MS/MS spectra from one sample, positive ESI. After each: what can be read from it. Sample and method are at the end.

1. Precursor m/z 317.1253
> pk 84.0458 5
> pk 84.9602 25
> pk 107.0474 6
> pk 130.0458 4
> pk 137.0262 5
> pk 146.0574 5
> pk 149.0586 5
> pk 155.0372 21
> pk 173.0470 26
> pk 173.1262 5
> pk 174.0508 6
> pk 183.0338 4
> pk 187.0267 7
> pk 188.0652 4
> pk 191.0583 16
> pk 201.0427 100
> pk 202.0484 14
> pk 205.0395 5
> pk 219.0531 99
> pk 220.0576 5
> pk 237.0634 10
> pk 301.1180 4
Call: Reads as metal adduct ion. Confidence 0.60. RT 0.8 min.

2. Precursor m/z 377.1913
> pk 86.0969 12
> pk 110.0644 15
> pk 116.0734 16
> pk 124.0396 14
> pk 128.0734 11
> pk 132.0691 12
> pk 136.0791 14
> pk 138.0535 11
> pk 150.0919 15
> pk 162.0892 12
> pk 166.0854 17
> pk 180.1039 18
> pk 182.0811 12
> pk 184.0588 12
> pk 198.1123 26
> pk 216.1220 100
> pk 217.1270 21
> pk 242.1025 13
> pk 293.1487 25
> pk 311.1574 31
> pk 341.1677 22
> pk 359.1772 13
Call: [M+H]+ of C16H28N2O8; a weak lead is O=C(O)CCN(CCCCN(CCC(=O)O)CCC(=O)O)CCC(=O)O or something close to it. Confidence 0.50. RT 0.7 min.
Ranked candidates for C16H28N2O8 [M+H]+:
  O=C(O)CCN(CCCCN(CCC(=O)O)CCC(=O)O)CCC(=O)O 0.40
  CCOC(=O)CN(CCN(CC(=O)OCC)CC(=O)OCC)CC(=O)O 0.13
  not listed 0.47
Fragment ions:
  86.0969 C5H12N+
  124.0396 C6H6NO2+
  132.0691 C8H8N2+•
  150.0919 C9H12NO+
  166.0854 C9H12NO2+
  182.0811 C9H12NO3+
  198.1123 C10H16NO3+
  216.1220 C10H18NO4+
  242.1025 C11H16NO5+
  293.1487 C15H21N2O4+ (CH8O4 lost)

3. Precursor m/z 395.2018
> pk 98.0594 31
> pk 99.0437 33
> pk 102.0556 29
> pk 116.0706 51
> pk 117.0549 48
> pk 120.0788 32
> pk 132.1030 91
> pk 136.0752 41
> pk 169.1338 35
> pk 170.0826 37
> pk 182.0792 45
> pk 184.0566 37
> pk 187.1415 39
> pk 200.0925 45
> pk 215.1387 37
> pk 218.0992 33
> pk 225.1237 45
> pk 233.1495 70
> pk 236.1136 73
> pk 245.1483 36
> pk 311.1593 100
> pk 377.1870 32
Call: Ion formula probably C16H31N2O9+. Another ion of the same compound would help confirm this. Confidence 0.69. RT 0.7 min.
Fragment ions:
  98.0594 C5H8NO+
  99.0437 C5H7O2+
  102.0556 C4H8NO2+
  116.0706 C5H10NO2+
  117.0549 C5H9O3+
  136.0752 C8H10NO+
  169.1338 C9H17N2O+
  200.0925 C9H14NO4+
  215.1387 C10H19N2O3+
  233.1495 C10H21N2O4+
  236.1136 C9H18NO6+
  245.1483 C11H21N2O4+
  311.1593 C15H23N2O5+ (CH8O4 lost)

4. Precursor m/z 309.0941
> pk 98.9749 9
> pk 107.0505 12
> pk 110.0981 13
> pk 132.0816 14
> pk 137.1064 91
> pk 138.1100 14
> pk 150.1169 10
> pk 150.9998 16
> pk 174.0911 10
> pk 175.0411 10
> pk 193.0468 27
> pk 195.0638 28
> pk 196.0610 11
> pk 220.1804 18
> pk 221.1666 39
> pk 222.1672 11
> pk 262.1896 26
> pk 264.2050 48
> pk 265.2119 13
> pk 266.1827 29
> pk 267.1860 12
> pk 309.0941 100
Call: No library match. No formula scored well. RT 0.8 min.

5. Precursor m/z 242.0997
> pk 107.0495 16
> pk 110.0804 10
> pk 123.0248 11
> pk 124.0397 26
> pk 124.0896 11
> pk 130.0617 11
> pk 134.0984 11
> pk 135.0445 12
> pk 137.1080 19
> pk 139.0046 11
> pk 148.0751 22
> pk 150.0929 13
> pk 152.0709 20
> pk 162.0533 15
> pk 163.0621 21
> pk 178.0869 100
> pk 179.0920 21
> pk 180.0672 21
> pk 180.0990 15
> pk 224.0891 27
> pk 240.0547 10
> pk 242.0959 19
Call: Ion formula probably C9H17NNaO5+. Another ion of the same compound would help confirm this. RT 0.6 min.

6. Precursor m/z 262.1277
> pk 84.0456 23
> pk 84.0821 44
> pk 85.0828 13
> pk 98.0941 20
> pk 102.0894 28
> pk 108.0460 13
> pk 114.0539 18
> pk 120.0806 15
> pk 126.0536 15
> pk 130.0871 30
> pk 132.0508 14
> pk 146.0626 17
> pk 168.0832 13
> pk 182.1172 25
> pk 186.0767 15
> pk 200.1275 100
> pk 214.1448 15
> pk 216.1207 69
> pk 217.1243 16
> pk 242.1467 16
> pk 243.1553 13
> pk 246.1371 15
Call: Ion formula probably C11H20NO6+. RT 0.6 min.

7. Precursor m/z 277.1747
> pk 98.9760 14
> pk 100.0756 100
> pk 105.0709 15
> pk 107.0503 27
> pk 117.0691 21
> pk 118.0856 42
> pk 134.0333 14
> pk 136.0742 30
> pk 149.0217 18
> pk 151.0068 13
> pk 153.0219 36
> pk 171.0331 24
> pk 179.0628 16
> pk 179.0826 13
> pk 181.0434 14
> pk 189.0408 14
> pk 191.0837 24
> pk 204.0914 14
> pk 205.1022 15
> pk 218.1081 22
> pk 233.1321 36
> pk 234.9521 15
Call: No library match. No formula scored well. Low-mass fragments fit 118.0856 C5H12NO2+. RT 0.8 min.

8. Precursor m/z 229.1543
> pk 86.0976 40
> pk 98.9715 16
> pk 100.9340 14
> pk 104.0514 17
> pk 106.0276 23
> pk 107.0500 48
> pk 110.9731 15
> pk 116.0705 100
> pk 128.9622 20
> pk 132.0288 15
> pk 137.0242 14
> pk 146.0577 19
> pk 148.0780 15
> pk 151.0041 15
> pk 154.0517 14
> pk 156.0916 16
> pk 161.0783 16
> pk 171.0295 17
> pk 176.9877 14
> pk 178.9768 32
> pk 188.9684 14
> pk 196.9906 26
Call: Composition C11H21N2O3+; not identified further. A better scan would help confirm this. Some main peaks are unassigned, so the spectrum may be mixed. RT 0.8 min.

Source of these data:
Sample origin: Mus musculus
Acquired on: maXis
Study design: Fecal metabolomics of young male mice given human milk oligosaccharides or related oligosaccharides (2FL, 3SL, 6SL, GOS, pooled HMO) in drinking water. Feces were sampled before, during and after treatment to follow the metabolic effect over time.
Time: day of treatment: d2
Method: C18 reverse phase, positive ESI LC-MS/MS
Material: feces
Treatment stage: Treatment
Treatment: GOS in drinking water
